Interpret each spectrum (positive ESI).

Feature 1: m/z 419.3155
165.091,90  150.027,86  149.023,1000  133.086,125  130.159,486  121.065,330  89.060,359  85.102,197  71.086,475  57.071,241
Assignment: Small ions: 130.159 C8H20N+, 121.065 C8H9O+, 89.060 C4H9O2+, 85.102 C6H13+, 71.086 C5H11+, 57.071 C4H9+. No confident formula. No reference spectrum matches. Elutes at 69.6 min.

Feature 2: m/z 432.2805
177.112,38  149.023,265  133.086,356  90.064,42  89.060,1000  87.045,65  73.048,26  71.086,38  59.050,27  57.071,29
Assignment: Small ions: 133.086 C6H13O3+, 89.060 C4H9O2+, 87.045 C4H7O2+. No confident formula. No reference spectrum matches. Elutes at 69.8 min.

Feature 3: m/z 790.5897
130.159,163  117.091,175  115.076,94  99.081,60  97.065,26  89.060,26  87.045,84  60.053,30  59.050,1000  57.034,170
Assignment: Small ions: 130.159 C8H20N+, 117.091 C6H13O2+, 115.076 C6H11O2+, 99.081 C6H11O+, 87.045 C4H7O2+, 59.050 C3H7O+, 57.034 C3H5O+. No confident formula. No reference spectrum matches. Elutes at 69.6 min.

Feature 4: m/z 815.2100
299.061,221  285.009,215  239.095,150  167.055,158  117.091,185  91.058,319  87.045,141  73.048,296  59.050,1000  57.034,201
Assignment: Likely siloxane background ion. Elutes at 69.8 min.

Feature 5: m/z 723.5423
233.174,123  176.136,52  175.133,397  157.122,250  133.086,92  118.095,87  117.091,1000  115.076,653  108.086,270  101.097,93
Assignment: Small ions: 117.091 C6H13O2+, 115.076 C6H11O2+, 101.097 C6H13O+. No confident formula. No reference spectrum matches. Elutes at 69.8 min.

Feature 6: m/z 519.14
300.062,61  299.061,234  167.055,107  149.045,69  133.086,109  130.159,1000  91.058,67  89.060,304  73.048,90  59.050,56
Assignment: Likely siloxane background ion. This scan alone may not settle the call. Elutes at 69.8 min.

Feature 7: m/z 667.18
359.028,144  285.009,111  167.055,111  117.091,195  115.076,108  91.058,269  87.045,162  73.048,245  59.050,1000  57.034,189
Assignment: Small ions: 117.091 C6H13O2+, 115.076 C6H11O2+, 87.045 C4H7O2+, 59.050 C3H7O+, 57.034 C3H5O+. No confident formula. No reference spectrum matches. Elutes at 69.7 min.

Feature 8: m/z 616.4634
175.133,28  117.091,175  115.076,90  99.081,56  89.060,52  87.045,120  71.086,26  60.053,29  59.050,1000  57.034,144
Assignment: Small ions: 117.091 C6H13O2+, 115.076 C6H11O2+, 99.081 C6H11O+, 89.060 C4H9O2+, 87.045 C4H7O2+, 59.050 C3H7O+, 57.034 C3H5O+. No confident formula. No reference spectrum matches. Elutes at 69.8 min.

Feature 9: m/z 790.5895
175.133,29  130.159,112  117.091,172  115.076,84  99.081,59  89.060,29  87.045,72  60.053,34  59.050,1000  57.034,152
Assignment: Small ions: 130.159 C8H20N+, 117.091 C6H13O2+, 115.076 C6H11O2+, 99.081 C6H11O+, 87.045 C4H7O2+, 59.050 C3H7O+. No confident formula. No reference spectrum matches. Elutes at 69.8 min.

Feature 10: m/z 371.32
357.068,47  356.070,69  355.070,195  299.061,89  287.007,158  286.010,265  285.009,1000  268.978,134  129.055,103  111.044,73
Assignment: Likely siloxane background ion. This scan alone may not settle the call. Elutes at 69.6 min.

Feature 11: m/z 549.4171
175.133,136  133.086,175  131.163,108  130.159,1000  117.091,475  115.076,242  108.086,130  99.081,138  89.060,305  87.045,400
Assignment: Small ions: 130.159 C8H20N+, 117.091 C6H13O2+, 115.076 C6H11O2+, 99.081 C6H11O+, 89.060 C4H9O2+, 87.045 C4H7O2+. No confident formula. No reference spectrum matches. Elutes at 69.7 min.

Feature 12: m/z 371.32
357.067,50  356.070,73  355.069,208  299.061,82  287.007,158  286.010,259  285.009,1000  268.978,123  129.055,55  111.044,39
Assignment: Likely siloxane background ion. This scan alone may not settle the call. Elutes at 69.8 min.

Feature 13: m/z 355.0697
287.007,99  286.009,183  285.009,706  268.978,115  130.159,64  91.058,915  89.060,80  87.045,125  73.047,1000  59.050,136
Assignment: Likely siloxane background ion. Elutes at 69.7 min.

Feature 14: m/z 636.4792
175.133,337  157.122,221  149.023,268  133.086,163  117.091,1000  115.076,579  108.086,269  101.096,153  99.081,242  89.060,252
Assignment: Small ions: 117.091 C6H13O2+, 115.076 C6H11O2+, 101.096 C6H13O+, 99.081 C6H11O+, 89.060 C4H9O2+. No confident formula. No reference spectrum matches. Elutes at 69.9 min.

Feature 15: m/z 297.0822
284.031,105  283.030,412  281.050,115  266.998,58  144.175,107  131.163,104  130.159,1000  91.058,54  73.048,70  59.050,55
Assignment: Small ions: 59.050 C3H7O+. No confident formula. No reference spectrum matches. Elutes at 69.7 min.

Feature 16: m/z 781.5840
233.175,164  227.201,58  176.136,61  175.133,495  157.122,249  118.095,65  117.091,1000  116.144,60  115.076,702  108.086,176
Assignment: Small ions: 117.091 C6H13O2+, 116.144 C7H18N+, 115.076 C6H11O2+. No confident formula. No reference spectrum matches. Elutes at 69.9 min.

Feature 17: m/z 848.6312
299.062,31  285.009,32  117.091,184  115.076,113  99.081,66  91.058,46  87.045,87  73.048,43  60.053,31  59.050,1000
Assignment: Small ions: 117.091 C6H13O2+, 115.076 C6H11O2+, 99.081 C6H11O+, 87.045 C4H7O2+, 59.050 C3H7O+. No confident formula. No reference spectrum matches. Elutes at 69.9 min.

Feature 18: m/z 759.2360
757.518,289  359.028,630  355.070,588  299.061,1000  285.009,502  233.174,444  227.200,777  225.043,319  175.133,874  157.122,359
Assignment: Likely siloxane background ion. Elutes at 69.9 min.

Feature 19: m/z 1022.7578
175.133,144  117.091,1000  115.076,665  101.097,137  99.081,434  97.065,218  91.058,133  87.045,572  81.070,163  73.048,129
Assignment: Small ions: 117.091 C6H13O2+, 115.076 C6H11O2+, 101.097 C6H13O+, 99.081 C6H11O+, 97.065 C6H9O+, 87.045 C4H7O2+, 81.070 C6H9+. No confident formula. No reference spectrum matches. Elutes at 69.8 min.

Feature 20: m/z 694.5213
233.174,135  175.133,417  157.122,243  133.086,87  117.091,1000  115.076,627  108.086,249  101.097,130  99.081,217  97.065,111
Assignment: Small ions: 117.091 C6H13O2+, 115.076 C6H11O2+, 101.097 C6H13O+, 99.081 C6H11O+, 97.065 C6H9O+. No confident formula. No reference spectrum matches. Elutes at 69.8 min.

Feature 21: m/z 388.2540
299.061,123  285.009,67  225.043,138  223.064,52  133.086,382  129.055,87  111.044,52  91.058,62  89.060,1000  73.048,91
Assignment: Small ions: 111.044 C6H7O2+, 89.060 C4H9O2+. No confident formula. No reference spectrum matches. Elutes at 69.7 min.

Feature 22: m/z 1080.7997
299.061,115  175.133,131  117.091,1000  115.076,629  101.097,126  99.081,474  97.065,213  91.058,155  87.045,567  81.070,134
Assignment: Small ions: 117.091 C6H13O2+, 115.076 C6H11O2+, 101.097 C6H13O+, 99.081 C6H11O+, 97.065 C6H9O+, 87.045 C4H7O2+, 81.070 C6H9+. No confident formula. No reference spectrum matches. Elutes at 69.9 min.

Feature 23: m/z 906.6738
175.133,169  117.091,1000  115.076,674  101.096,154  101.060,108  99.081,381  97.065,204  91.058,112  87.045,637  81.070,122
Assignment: Small ions: 117.091 C6H13O2+, 115.076 C6H11O2+, 101.096 C6H13O+, 101.060 C5H9O2+, 99.081 C6H11O+, 97.065 C6H9O+, 87.045 C4H7O2+, 81.070 C6H9+. No confident formula. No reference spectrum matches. Elutes at 69.6 min.

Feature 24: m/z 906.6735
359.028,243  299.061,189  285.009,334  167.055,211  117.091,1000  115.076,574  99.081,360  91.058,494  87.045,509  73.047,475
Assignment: Small ions: 117.091 C6H13O2+, 115.076 C6H11O2+, 99.081 C6H11O+, 87.045 C4H7O2+. No confident formula. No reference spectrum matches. Elutes at 69.9 min.

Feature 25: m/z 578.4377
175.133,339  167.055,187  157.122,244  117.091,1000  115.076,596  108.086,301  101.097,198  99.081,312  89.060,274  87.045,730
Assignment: Small ions: 117.091 C6H13O2+, 115.076 C6H11O2+, 101.097 C6H13O+, 99.081 C6H11O+, 89.060 C4H9O2+, 87.045 C4H7O2+. No confident formula. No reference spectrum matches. Elutes at 69.9 min.

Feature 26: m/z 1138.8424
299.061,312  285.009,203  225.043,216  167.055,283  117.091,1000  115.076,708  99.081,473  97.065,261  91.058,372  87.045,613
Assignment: Small ions: 117.091 C6H13O2+, 115.076 C6H11O2+, 99.081 C6H11O+, 97.065 C6H9O+, 87.045 C4H7O2+. No confident formula. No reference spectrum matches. Elutes at 69.9 min.

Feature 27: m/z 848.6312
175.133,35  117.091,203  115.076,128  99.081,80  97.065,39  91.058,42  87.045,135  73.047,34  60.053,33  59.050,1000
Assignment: Small ions: 117.091 C6H13O2+, 115.076 C6H11O2+, 99.081 C6H11O+, 87.045 C4H7O2+, 59.050 C3H7O+. No confident formula. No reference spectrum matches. Elutes at 69.6 min.

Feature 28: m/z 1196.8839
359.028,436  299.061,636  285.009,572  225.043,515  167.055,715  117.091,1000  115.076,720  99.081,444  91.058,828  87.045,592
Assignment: Small ions: 117.091 C6H13O2+, 115.076 C6H11O2+, 99.081 C6H11O+, 87.045 C4H7O2+. No confident formula. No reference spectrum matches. Elutes at 69.6 min.

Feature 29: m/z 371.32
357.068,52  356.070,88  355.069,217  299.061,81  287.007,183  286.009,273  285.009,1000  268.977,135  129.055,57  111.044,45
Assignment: Likely siloxane background ion. This scan alone may not settle the call. Elutes at 70.0 min.

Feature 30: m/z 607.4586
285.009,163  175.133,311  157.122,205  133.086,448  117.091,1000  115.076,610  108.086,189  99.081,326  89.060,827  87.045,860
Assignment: Likely siloxane background ion. This scan alone may not settle the call. Elutes at 69.9 min.

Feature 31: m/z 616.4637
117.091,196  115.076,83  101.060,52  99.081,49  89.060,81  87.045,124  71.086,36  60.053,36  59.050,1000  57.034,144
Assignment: Small ions: 117.091 C6H13O2+, 115.076 C6H11O2+, 101.060 C5H9O2+, 89.060 C4H9O2+, 87.045 C4H7O2+, 59.050 C3H7O+, 57.034 C3H5O+. No confident formula. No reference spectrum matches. Elutes at 69.6 min.

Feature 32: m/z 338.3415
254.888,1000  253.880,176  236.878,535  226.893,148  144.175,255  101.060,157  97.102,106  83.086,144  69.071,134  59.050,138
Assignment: Small ions: 101.060 C5H9O2+, 97.102 C7H13+, 83.086 C6H11+, 69.071 C5H9+, 59.050 C3H7O+. No confident formula. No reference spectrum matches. Elutes at 69.6 min.

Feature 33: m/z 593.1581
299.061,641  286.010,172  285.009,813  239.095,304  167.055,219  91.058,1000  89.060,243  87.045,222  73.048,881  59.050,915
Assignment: Likely siloxane background ion. Elutes at 69.9 min.

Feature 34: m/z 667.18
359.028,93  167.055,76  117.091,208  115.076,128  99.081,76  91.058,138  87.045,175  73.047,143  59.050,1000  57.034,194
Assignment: Small ions: 117.091 C6H13O2+, 115.076 C6H11O2+, 99.081 C6H11O+, 87.045 C4H7O2+, 59.050 C3H7O+, 57.034 C3H5O+. No confident formula. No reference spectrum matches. Elutes at 70.0 min.

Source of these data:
Species: Theonella swinhoei
Instrument: Q Exactive
Preparation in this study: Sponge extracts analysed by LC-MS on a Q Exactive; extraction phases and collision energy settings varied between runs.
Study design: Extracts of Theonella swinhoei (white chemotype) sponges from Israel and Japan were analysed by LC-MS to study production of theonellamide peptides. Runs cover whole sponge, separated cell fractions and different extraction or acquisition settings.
Data set: Theonella swinhoei (white chemotype)
